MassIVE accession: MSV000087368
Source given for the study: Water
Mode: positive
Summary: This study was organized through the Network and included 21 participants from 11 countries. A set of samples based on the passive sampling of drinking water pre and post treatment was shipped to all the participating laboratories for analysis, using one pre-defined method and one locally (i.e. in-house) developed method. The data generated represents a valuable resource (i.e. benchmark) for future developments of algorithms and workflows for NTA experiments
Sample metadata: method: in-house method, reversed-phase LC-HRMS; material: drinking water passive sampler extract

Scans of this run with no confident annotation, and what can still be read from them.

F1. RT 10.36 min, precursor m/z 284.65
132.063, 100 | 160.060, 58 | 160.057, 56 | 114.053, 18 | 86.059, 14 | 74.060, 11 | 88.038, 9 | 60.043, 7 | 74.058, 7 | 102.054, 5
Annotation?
Small ions: 74.060 C3H8NO+. No confident formula. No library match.

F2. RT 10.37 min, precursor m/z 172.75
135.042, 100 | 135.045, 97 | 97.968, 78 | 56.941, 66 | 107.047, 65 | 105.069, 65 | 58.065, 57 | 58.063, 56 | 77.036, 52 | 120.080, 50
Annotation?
No confident formula. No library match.

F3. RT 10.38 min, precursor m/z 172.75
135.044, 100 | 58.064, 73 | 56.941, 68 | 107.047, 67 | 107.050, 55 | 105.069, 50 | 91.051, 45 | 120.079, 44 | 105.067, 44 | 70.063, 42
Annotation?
No confident formula. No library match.

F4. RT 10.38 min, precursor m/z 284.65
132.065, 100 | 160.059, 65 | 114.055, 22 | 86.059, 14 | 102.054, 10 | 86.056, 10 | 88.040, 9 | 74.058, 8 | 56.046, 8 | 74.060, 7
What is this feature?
Small ions: 74.060 C3H8NO+. No confident formula. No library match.

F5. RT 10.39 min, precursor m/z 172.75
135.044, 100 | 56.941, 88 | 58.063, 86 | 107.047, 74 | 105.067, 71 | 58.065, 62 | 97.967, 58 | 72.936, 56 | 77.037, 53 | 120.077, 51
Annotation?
No confident formula. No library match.

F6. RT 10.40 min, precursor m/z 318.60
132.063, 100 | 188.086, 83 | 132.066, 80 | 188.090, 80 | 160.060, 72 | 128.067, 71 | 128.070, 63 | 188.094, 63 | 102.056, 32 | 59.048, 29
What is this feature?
No confident formula. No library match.

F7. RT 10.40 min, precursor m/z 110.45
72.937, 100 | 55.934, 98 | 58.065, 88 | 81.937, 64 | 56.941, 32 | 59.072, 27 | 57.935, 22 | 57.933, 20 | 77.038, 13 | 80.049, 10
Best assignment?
No confident formula. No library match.

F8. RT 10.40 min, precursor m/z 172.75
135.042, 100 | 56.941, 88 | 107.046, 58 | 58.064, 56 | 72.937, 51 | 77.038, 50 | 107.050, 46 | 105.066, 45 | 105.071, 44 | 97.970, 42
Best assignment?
No confident formula. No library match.

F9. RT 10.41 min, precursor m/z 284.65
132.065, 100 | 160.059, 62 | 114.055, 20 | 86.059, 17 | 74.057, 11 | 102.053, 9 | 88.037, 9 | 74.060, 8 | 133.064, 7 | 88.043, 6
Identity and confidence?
Small ions: 74.060 C3H8NO+. No confident formula. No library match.

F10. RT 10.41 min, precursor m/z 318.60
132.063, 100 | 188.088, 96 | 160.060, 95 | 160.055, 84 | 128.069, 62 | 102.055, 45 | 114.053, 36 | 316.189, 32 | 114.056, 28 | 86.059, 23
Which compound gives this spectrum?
Small ions: 102.055 C4H8NO2+. No confident formula. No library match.

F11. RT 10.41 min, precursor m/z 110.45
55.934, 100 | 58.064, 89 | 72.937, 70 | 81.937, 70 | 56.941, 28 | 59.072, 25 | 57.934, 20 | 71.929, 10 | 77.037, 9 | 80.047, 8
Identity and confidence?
No confident formula. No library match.

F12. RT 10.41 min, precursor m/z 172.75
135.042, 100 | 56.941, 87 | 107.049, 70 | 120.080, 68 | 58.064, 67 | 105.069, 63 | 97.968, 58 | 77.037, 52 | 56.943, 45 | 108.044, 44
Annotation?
No confident formula. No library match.

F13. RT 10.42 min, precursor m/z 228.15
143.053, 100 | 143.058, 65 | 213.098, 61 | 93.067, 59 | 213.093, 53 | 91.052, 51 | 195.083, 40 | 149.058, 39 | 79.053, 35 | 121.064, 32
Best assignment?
No confident formula. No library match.

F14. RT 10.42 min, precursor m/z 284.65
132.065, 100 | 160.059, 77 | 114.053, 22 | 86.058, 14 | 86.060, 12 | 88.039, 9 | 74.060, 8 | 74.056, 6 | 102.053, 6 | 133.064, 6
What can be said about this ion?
Small ions: 74.060 C3H8NO+. No confident formula. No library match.

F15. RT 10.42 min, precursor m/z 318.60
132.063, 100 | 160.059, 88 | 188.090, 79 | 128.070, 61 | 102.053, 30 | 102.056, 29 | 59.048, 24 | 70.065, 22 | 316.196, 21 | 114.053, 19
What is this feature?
Small ions: 70.065 C4H8N+. Often a marker: 70.065 (proline immonium); isomers are possible. No confident formula. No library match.
